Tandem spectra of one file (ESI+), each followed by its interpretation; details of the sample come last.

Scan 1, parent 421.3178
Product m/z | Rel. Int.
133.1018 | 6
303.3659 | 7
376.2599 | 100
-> Tentative composition C23H41N4O3+. RT = 4.6 min.
Peak formulas, by exact mass: m/z 376.2599 C21H34N3O3+ (C2H7N lost); m/z 133.1018 C10H13+

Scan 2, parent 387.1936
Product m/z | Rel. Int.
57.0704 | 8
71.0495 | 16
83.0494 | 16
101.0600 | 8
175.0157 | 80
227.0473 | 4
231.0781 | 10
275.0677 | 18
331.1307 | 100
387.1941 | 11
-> Tentative composition C21H27N2O5+. RT = 4.6 min

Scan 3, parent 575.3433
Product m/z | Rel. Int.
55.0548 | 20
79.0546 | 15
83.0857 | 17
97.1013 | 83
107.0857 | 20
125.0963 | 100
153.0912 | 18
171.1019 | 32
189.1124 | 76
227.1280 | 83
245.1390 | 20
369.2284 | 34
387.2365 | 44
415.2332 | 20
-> Tentative composition C29H51O11+. RT = 4.7 min.
Peak formulas, by exact mass: m/z 415.2332 C21H35O8+; m/z 369.2284 C20H33O6+; m/z 245.1390 C12H21O5+; m/z 227.1280 C12H19O4+; m/z 189.1124 C9H17O4+; m/z 171.1019 C9H15O3+; m/z 153.0912 C9H13O2+; m/z 125.0963 C8H13O+; m/z 107.0857 C8H11+; m/z 97.1013 C7H13+; m/z 83.0857 C6H11+; m/z 79.0546 C6H7+; m/z 55.0548 C4H7+

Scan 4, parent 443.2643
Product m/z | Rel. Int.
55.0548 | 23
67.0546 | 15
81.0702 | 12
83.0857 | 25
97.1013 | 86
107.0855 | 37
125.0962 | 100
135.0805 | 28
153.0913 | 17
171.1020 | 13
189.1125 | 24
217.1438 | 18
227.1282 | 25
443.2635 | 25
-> Tentative composition C23H39O8+. RT = 4.7 min.
Peak formulas, by exact mass: m/z 443.2635 C23H39O8+ (precursor); m/z 227.1282 C12H19O4+; m/z 217.1438 C11H21O4+; m/z 189.1125 C9H17O4+; m/z 171.1020 C9H15O3+; m/z 153.0913 C9H13O2+; m/z 135.0805 C9H11O+; m/z 125.0962 C8H13O+; m/z 107.0855 C8H11+; m/z 97.1013 C7H13+; m/z 83.0857 C6H11+; m/z 81.0702 C6H9+; m/z 67.0546 C5H7+; m/z 55.0548 C4H7+

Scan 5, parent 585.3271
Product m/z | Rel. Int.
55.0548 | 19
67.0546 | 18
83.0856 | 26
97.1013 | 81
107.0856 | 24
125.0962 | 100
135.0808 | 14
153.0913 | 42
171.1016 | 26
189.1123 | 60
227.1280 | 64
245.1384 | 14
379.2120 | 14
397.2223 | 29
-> Tentative composition C30H49O11+. RT = 4.7 min.
Peak formulas, by exact mass: m/z 397.2223 C21H33O7+; m/z 379.2120 C21H31O6+; m/z 245.1384 C12H21O5+; m/z 227.1280 C12H19O4+; m/z 189.1123 C9H17O4+; m/z 171.1016 C9H15O3+; m/z 153.0913 C9H13O2+; m/z 135.0808 C9H11O+; m/z 125.0962 C8H13O+; m/z 107.0856 C8H11+; m/z 97.1013 C7H13+; m/z 83.0856 C6H11+; m/z 67.0546 C5H7+; m/z 55.0548 C4H7+

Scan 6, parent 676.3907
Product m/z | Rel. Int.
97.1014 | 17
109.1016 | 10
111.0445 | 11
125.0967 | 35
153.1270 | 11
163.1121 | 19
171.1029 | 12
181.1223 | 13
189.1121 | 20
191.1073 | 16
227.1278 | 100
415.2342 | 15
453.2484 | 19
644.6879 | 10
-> Tentative composition C33H58NO13+. RT = 4.8 min.
Peak formulas, by exact mass: m/z 453.2484 C24H37O8+; m/z 415.2342 C21H35O8+; m/z 227.1278 C12H19O4+; m/z 191.1073 C12H15O2+; m/z 189.1121 C9H17O4+; m/z 181.1223 C11H17O2+; m/z 163.1121 C11H15O+; m/z 153.1270 C10H17O+; m/z 125.0967 C8H13O+; m/z 111.0445 C6H7O2+; m/z 109.1016 C8H13+; m/z 97.1014 C7H13+

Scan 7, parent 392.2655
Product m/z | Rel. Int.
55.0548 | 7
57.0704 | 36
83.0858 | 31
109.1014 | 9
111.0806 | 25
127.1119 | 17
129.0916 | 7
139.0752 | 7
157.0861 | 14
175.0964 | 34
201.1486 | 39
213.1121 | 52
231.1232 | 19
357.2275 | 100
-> Ion C19H38NO7+, likely [M+NH4]+ of C19H34O7; structure open. RT = 4.8 min.
Peak formulas, by exact mass: m/z 357.2275 C19H33O6+ (H2O + NH3 lost); m/z 231.1232 C11H19O5+; m/z 213.1121 C11H17O4+; m/z 201.1486 C11H21O3+; m/z 175.0964 C8H15O4+; m/z 157.0861 C8H13O3+; m/z 139.0752 C8H11O2+; m/z 129.0916 C7H13O2+; m/z 127.1119 C8H15O+; m/z 111.0806 C7H11O+; m/z 109.1014 C8H13+; m/z 83.0858 C6H11+; m/z 57.0704 C4H9+; m/z 55.0548 C4H7+

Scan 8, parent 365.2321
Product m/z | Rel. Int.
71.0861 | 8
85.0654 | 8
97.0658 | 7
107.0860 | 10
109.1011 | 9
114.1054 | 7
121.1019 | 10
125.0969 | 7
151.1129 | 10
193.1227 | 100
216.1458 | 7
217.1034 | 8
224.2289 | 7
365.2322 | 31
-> Tentative composition C21H33O5+. RT = 4.8 min.
Peak formulas, by exact mass: m/z 365.2322 C21H33O5+ (precursor); m/z 193.1227 C12H17O2+; m/z 125.0969 C8H13O+; m/z 121.1019 C9H13+; m/z 109.1011 C8H13+; m/z 107.0860 C8H11+; m/z 97.0658 C6H9O+; m/z 85.0654 C5H9O+; m/z 71.0861 C5H11+

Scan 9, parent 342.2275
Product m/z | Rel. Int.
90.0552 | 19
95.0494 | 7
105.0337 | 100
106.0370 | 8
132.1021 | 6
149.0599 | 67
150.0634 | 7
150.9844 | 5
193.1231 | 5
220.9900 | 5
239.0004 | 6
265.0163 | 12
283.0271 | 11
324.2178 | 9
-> Ion C18H32NO5+, likely [M+NH4]+ of C18H28O5; structure open. RT = 4.9 min.
Candidates for C18H28O5 [M+NH4]+, with the chance of each: 2-[2-(2-pentoxyethoxy)ethoxy]ethyl benzoate, CCCCCOCCOCCOCCOC(=O)c1ccccc1 (0.15); 2-[2-[2-(2-methylbutoxy)ethoxy]ethoxy]ethyl benzoate, CCC(C)COCCOCCOCCOC(=O)c1ccccc1 (0.12); other (0.73)
Peak formulas, by exact mass: m/z 324.2178 C18H30NO4+ (H2O lost); m/z 193.1231 C12H17O2+; m/z 149.0599 C9H9O2+; m/z 105.0337 C7H5O+; m/z 95.0494 C6H7O+

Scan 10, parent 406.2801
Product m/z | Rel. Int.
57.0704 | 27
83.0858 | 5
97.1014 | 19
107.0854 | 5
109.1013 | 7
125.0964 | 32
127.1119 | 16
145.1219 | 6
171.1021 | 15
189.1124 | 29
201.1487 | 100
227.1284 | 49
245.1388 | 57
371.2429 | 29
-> Tentative composition C20H40NO7+. RT = 4.9 min.
Peak formulas, by exact mass: m/z 371.2429 C20H35O6+ (H2O + NH3 lost); m/z 245.1388 C12H21O5+; m/z 201.1487 C11H21O3+; m/z 189.1124 C9H17O4+; m/z 171.1021 C9H15O3+; m/z 145.1219 C8H17O2+; m/z 127.1119 C8H15O+; m/z 125.0964 C8H13O+; m/z 109.1013 C8H13+; m/z 107.0854 C8H11+; m/z 97.1014 C7H13+; m/z 83.0858 C6H11+; m/z 57.0704 C4H9+

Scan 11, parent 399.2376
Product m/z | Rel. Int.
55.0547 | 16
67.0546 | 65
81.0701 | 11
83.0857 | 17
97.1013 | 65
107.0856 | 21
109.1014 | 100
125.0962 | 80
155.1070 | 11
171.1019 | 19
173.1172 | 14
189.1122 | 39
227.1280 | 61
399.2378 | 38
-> Ion C21H35O7+, likely [M+H]+ of C21H34O7; structure open. RT = 5.0 min.
Peak formulas, by exact mass: m/z 399.2378 C21H35O7+ (precursor); m/z 227.1280 C12H19O4+; m/z 189.1122 C9H17O4+; m/z 173.1172 C9H17O3+; m/z 171.1019 C9H15O3+; m/z 155.1070 C9H15O2+; m/z 125.0962 C8H13O+; m/z 109.1014 C8H13+; m/z 107.0856 C8H11+; m/z 97.1013 C7H13+; m/z 83.0857 C6H11+; m/z 81.0701 C6H9+; m/z 67.0546 C5H7+; m/z 55.0547 C4H7+

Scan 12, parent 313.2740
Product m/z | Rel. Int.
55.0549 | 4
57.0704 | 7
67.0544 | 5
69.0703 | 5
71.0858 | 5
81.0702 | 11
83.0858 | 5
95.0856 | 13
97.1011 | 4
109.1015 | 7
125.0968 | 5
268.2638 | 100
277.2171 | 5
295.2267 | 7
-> Composition C19H37O3+; not identified further. Much of the strong signal is not assigned to this ion. RT = 5.1 min

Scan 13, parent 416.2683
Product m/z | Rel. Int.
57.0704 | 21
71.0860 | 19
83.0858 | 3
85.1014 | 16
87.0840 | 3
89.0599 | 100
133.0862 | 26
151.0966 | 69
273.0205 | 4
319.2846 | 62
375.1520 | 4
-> Tentatively 2-[2-(2-dodecoxyethoxy)ethoxy]ethyl hydrogen sulfate, CCCCCCCCCCCCOCCOCCOCCOS(=O)(=O)O or a related isomer (C18H38O7S, [M+NH4]+). RT = 5.2 min.
Candidates for C18H38O7S [M+NH4]+, with the chance of each: 2-[2-(2-dodecoxyethoxy)ethoxy]ethyl hydrogen sulfate, CCCCCCCCCCCCOCCOCCOCCOS(=O)(=O)O (0.69); other (0.31)
Peak formulas, by exact mass: m/z 319.2846 C18H39O4+ (H3NO3S lost); m/z 151.0966 C6H15O4+; m/z 133.0862 C6H13O3+; m/z 89.0599 C4H9O2+; m/z 85.1014 C6H13+; m/z 71.0860 C5H11+; m/z 57.0704 C4H9+

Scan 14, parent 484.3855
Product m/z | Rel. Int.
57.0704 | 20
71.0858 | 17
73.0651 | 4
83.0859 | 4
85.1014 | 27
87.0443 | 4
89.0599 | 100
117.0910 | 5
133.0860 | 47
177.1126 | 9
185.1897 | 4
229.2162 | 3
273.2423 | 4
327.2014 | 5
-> Tentatively CCCCCCCCCCOCCOCCOCCOCCOCCOCCOCCO or a related isomer (C24H50O8, [M+NH4]+). Class: Organooxygen compounds. RT = 5.2 min.
Candidates for C24H50O8 [M+NH4]+, with the chance of each: CCCCCCCCCCOCCOCCOCCOCCOCCOCCOCCO (0.67); other (0.33)
Peak formulas, by exact mass: m/z 327.2014 C14H31O8+; m/z 185.1897 C12H25O+; m/z 177.1126 C8H17O4+; m/z 133.0860 C6H13O3+; m/z 117.0910 C6H13O2+; m/z 89.0599 C4H9O2+; m/z 85.1014 C6H13+; m/z 83.0859 C6H11+; m/z 73.0651 C4H9O+; m/z 71.0858 C5H11+; m/z 57.0704 C4H9+

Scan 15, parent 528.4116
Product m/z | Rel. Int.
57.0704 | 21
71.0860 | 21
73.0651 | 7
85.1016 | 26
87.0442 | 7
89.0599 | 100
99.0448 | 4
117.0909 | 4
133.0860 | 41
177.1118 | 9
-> Likely CCCCCCCCCCOCCOCCOCCOCCOCCOCCOCCOCCO or a close isomer (C26H54O9, [M+NH4]+). RT = 5.2 min.
Candidates for C26H54O9 [M+NH4]+, with the chance of each: CCCCCCCCCCOCCOCCOCCOCCOCCOCCOCCOCCO (0.71); other (0.29)
Peak formulas, by exact mass: m/z 177.1118 C8H17O4+; m/z 133.0860 C6H13O3+; m/z 117.0909 C6H13O2+; m/z 89.0599 C4H9O2+; m/z 87.0442 C4H7O2+; m/z 85.1016 C6H13+; m/z 73.0651 C4H9O+; m/z 71.0860 C5H11+; m/z 57.0704 C4H9+

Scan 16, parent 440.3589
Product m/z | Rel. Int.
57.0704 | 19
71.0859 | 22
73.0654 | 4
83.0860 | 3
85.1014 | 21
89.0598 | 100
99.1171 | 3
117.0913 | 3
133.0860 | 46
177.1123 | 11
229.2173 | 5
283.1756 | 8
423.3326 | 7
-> Tentatively CCCCCCCCCCOCCOCCOCCOCCOCCOCCO or a related isomer (C22H46O7, [M+NH4]+). Class: Organooxygen compounds. RT = 5.3 min.
Candidates for C22H46O7 [M+NH4]+, with the chance of each: CCCCCCCCCCOCCOCCOCCOCCOCCOCCO (0.64); CC(C)CCCCCCCOCCOCCOCCOCCOCCOCCO (0.06); other (0.30)
Peak formulas, by exact mass: m/z 423.3326 C22H47O7+ (NH3 lost); m/z 283.1756 C12H27O7+; m/z 229.2173 C14H29O2+; m/z 177.1123 C8H17O4+; m/z 133.0860 C6H13O3+; m/z 89.0598 C4H9O2+; m/z 85.1014 C6H13+; m/z 73.0654 C4H9O+; m/z 71.0859 C5H11+; m/z 57.0704 C4H9+

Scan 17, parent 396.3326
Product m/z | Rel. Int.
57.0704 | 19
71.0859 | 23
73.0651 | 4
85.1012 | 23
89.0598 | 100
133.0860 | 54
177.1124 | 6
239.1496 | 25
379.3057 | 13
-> Tentatively 2-[2-[2-[2-(2-decoxyethoxy)ethoxy]ethoxy]ethoxy]ethanol, CCCCCCCCCCOCCOCCOCCOCCOCCO or a related isomer (C20H42O6, [M+NH4]+). RT = 5.3 min.
Candidates for C20H42O6 [M+NH4]+, with the chance of each: 2-[2-[2-[2-(2-decoxyethoxy)ethoxy]ethoxy]ethoxy]ethanol, CCCCCCCCCCOCCOCCOCCOCCOCCO (0.52); CCCCC(C)CCCCOCCOCCOCCOCCOCCO (0.06); CCCCCCC(C)CCOCCOCCOCCOCCOCCO (0.05); CC(C)CCCCCCCOCCOCCOCCOCCOCCO (0.04); CCCCCC(C)CCCOCCOCCOCCOCCOCCO (0.04); other (0.29)
Peak formulas, by exact mass: m/z 379.3057 C20H43O6+ (NH3 lost); m/z 239.1496 C10H23O6+; m/z 177.1124 C8H17O4+; m/z 133.0860 C6H13O3+; m/z 89.0598 C4H9O2+; m/z 85.1012 C6H13+; m/z 73.0651 C4H9O+; m/z 71.0859 C5H11+; m/z 57.0704 C4H9+

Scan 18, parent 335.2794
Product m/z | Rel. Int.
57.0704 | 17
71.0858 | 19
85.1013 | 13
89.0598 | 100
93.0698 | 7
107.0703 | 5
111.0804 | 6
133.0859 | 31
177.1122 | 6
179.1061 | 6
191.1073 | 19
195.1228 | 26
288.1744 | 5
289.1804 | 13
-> Tentatively 2-[2-[2-(2-decoxyethoxy)ethoxy]ethoxy]ethanol, CCCCCCCCCCOCCOCCOCCOCCO or a related isomer (C18H38O5, [M+H]+). Class: Organooxygen compounds. RT = 5.3 min.
Candidates for C18H38O5 [M+H]+, with the chance of each: 2-[2-[2-(2-decoxyethoxy)ethoxy]ethoxy]ethanol, CCCCCCCCCCOCCOCCOCCOCCO (0.66); other (0.34)
Peak formulas, by exact mass: m/z 195.1228 C8H19O5+; m/z 111.0804 C7H11O+; m/z 107.0703 C4H11O3+; m/z 93.0698 C7H9+; m/z 85.1013 C6H13+; m/z 71.0858 C5H11+; m/z 57.0704 C4H9+

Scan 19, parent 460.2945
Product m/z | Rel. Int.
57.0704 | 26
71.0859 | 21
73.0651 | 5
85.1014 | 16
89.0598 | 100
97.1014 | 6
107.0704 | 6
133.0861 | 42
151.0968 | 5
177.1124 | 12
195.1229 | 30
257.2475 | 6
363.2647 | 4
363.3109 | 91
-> Likely CCCCCCCCCCCCOCCOCCOCCOCCOS(=O)(=O)O or a close isomer (C20H42O8S, [M+NH4]+). RT = 5.3 min.
Candidates for C20H42O8S [M+NH4]+, with the chance of each: CCCCCCCCCCCCOCCOCCOCCOCCOS(=O)(=O)O (0.74); other (0.26)
Peak formulas, by exact mass: m/z 363.3109 C20H43O5+ (H3NO3S lost); m/z 257.2475 C16H33O2+; m/z 195.1229 C8H19O5+; m/z 177.1124 C8H17O4+; m/z 151.0968 C6H15O4+; m/z 133.0861 C6H13O3+; m/z 107.0704 C4H11O3+; m/z 97.1014 C7H13+; m/z 89.0598 C4H9O2+; m/z 85.1014 C6H13+; m/z 73.0651 C4H9O+; m/z 71.0859 C5H11+; m/z 57.0704 C4H9+

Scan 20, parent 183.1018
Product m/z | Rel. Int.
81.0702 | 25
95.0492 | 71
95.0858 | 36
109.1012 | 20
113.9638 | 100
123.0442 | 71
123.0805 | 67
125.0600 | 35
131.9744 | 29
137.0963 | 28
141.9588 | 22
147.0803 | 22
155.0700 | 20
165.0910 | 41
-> Ion C10H15O3+, likely [M+H]+ of C10H14O3; structure open. RT = 5.3 min.
Peak formulas, by exact mass: m/z 165.0910 C10H13O2+ (H2O lost); m/z 155.0700 C8H11O3+ (C2H4 lost); m/z 147.0803 C10H11O+ (2 H2O lost); m/z 137.0963 C9H13O+ (CH2O2 lost); m/z 125.0600 C7H9O2+ (C3H6O lost); m/z 123.0805 C8H11O+ (C2H4O2 lost); m/z 123.0442 C7H7O2+ (C3H8O lost); m/z 109.1012 C8H13+ (C2H2O3 lost); m/z 95.0858 C7H11+ (C3H4O3 lost); m/z 95.0492 C6H7O+ (C4H8O2 lost); m/z 81.0702 C6H9+

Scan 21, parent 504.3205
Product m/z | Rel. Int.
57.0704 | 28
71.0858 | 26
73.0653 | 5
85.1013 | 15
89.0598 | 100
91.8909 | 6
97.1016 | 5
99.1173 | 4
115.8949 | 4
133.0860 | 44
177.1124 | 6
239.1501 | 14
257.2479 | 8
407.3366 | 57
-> Likely C12-alkyl-5-ethoxy-sulfate, CCCCCCCCCCCCOCCOCCOCCOCCOCCOS(=O)(=O)O or a close isomer (C22H46O9S, [M+NH4]+). RT = 5.3 min.
Candidates for C22H46O9S [M+NH4]+, with the chance of each: C12-alkyl-5-ethoxy-sulfate, CCCCCCCCCCCCOCCOCCOCCOCCOCCOS(=O)(=O)O (0.72); other (0.28)
Peak formulas, by exact mass: m/z 407.3366 C22H47O6+ (H3NO3S lost); m/z 257.2479 C16H33O2+; m/z 239.1501 C10H23O6+; m/z 177.1124 C8H17O4+; m/z 133.0860 C6H13O3+; m/z 97.1016 C7H13+; m/z 89.0598 C4H9O2+; m/z 85.1013 C6H13+; m/z 73.0653 C4H9O+; m/z 71.0858 C5H11+; m/z 57.0704 C4H9+

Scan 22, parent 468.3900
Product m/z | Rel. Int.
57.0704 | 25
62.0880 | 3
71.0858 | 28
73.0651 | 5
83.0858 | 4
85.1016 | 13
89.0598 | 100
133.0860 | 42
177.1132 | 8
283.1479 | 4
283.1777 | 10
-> Tentatively Hexaethylene glycol monododecyl ether, CCCCCCCCCCCCOCCOCCOCCOCCOCCOCCO or a related isomer (C24H50O7, [M+NH4]+). Class: Organooxygen compounds. RT = 5.3 min.
Candidates for C24H50O7 [M+NH4]+, with the chance of each: Hexaethylene glycol monododecyl ether, CCCCCCCCCCCCOCCOCCOCCOCCOCCOCCO (0.56); other (0.44)
Peak formulas, by exact mass: m/z 85.1016 C6H13+; m/z 83.0858 C6H11+; m/z 73.0651 C4H9O+; m/z 71.0858 C5H11+; m/z 57.0704 C4H9+

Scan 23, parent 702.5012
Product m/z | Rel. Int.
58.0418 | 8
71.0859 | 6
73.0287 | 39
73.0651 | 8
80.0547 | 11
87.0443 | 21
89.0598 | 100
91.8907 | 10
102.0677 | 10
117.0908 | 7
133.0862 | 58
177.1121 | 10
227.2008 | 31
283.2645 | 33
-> Tentatively CCCCCCCCCCCC(=O)OCCOCCOCCOCCOCCOCCOCCOCCOCCOCCOCCO or a related isomer (C34H68O13, [M+NH4]+). A better scan would help confirm this. RT = 5.6 min.
Candidates for C34H68O13 [M+NH4]+, with the chance of each: CCCCCCCCCCCC(=O)OCCOCCOCCOCCOCCOCCOCCOCCOCCOCCOCCO (0.60); other (0.40)
Peak formulas, by exact mass: m/z 227.2008 C14H27O2+; m/z 177.1121 C8H17O4+; m/z 133.0862 C6H13O3+; m/z 117.0908 C6H13O2+; m/z 89.0598 C4H9O2+; m/z 87.0443 C4H7O2+; m/z 73.0651 C4H9O+; m/z 73.0287 C3H5O2+; m/z 71.0859 C5H11+

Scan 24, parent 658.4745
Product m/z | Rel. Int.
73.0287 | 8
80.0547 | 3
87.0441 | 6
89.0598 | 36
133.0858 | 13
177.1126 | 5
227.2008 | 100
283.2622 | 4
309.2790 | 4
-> Tentatively CCCCCCCCCCCC(=O)OCCOCCOCCOCCOCCOCCOCCOCCOCCOCCO or a related isomer (C32H64O12, [M+NH4]+). RT = 5.6 min.
Candidates for C32H64O12 [M+NH4]+, with the chance of each: CCCCCCCCCCCC(=O)OCCOCCOCCOCCOCCOCCOCCOCCOCCOCCO (0.51); other (0.49)
Peak formulas, by exact mass: m/z 309.2790 C20H37O2+; m/z 227.2008 C14H27O2+; m/z 177.1126 C8H17O4+; m/z 133.0858 C6H13O3+; m/z 89.0598 C4H9O2+; m/z 87.0441 C4H7O2+; m/z 73.0287 C3H5O2+

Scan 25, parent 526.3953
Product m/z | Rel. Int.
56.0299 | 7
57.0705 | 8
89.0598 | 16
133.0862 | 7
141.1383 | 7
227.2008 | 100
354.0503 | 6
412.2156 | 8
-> Likely CCCCCCCCCCCC(=O)OCCOCCOCCOCCOCCOCCOCCO or a close isomer (C26H52O9, [M+NH4]+). RT = 5.6 min.
Candidates for C26H52O9 [M+NH4]+, with the chance of each: CCCCCCCCCCCC(=O)OCCOCCOCCOCCOCCOCCOCCO (0.72); other (0.28)
Peak formulas, by exact mass: m/z 227.2008 C14H27O2+; m/z 133.0862 C6H13O3+; m/z 89.0598 C4H9O2+; m/z 57.0705 C4H9+

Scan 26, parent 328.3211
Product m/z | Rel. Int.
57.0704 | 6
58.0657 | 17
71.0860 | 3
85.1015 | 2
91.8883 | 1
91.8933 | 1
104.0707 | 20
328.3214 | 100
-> Likely carboxymethyl-hexadecyl-dimethylazanium, CCCCCCCCCCCCCCCC[N+](C)(C)CC(=O)[O-] or a close isomer (C20H41NO2, [M+H]+). RT = 5.6 min.
Candidates for C20H41NO2 [M+H]+, with the chance of each: carboxymethyl-hexadecyl-dimethylazanium, CCCCCCCCCCCCCCCC[N+](C)(C)CC(=O)[O-] (0.81); other (0.19)
Peak formulas, by exact mass: m/z 328.3214 C20H42NO2+ (precursor); m/z 104.0707 C4H10NO2+; m/z 85.1015 C6H13+; m/z 71.0860 C5H11+; m/z 58.0657 C3H8N+; m/z 57.0704 C4H9+

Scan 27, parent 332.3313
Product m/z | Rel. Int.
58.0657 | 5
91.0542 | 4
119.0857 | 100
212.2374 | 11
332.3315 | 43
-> Likely dodecyl-[(4-ethylphenyl)methyl]-dimethylazanium, CCCCCCCCCCCC[N+](C)(C)Cc1ccc(CC)cc1 or a close isomer (C23H42N, [M]+). RT = 5.7 min.
Candidates for C23H42N [M]+, with the chance of each: dodecyl-[(4-ethylphenyl)methyl]-dimethylazanium, CCCCCCCCCCCC[N+](C)(C)Cc1ccc(CC)cc1 (0.72); other (0.28)
Peak formulas, by exact mass: m/z 332.3315 C23H42N+ (precursor); m/z 212.2374 C14H30N+; m/z 119.0857 C9H11+; m/z 58.0657 C3H8N+

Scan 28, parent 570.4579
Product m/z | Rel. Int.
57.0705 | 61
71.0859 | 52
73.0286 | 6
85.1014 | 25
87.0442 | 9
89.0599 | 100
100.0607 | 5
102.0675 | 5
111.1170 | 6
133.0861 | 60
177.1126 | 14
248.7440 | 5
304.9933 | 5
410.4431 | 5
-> Tentatively CCCCCCCCCCCCCOCCOCCOCCOCCOCCOCCOCCOCCO or a related isomer (C29H60O9, [M+NH4]+). RT = 5.7 min.
Candidates for C29H60O9 [M+NH4]+, with the chance of each: CCCCCCCCCCCCCOCCOCCOCCOCCOCCOCCOCCOCCO (0.54); CC(C)CCCCCCCCCCOCCOCCOCCOCCOCCOCCOCCOCCO (0.05); CCCCCCCCCCCC(C)OCCOCCOCCOCCOCCOCCOCCOCCO (0.04); other (0.37)
Peak formulas, by exact mass: m/z 177.1126 C8H17O4+; m/z 133.0861 C6H13O3+; m/z 111.1170 C8H15+; m/z 89.0599 C4H9O2+; m/z 87.0442 C4H7O2+; m/z 85.1014 C6H13+; m/z 73.0286 C3H5O2+; m/z 71.0859 C5H11+; m/z 57.0705 C4H9+

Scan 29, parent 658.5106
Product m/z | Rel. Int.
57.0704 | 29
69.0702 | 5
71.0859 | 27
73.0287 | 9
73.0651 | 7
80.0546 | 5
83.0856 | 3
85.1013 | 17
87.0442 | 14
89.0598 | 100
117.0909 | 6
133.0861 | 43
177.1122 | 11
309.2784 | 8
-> Tentatively C13-Alcohol-10-ethoxylate, CCCCCCCCCCCCCOCCOCCOCCOCCOCCOCCOCCOCCOCCOCCO or a related isomer (C33H68O11, [M+NH4]+). Class: Organooxygen compounds. RT = 5.7 min.
Candidates for C33H68O11 [M+NH4]+, with the chance of each: C13-Alcohol-10-ethoxylate, CCCCCCCCCCCCCOCCOCCOCCOCCOCCOCCOCCOCCOCCOCCO (0.38); CC(C)CCCCCCCCCCOCCOCCOCCOCCOCCOCCOCCOCCOCCOCCO (0.04); other (0.58)
Peak formulas, by exact mass: m/z 309.2784 C20H37O2+; m/z 177.1122 C8H17O4+; m/z 133.0861 C6H13O3+; m/z 117.0909 C6H13O2+; m/z 89.0598 C4H9O2+; m/z 87.0442 C4H7O2+; m/z 85.1013 C6H13+; m/z 73.0651 C4H9O+; m/z 73.0287 C3H5O2+; m/z 71.0859 C5H11+; m/z 69.0702 C5H9+; m/z 57.0704 C4H9+

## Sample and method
Organism or sample type: Homo sapiens
MS platform: Q Exactive
Material: skin swab
Study: Pharm vs Control Skin study
Keywords: Skin, Metabolomics, Drugs
Accession: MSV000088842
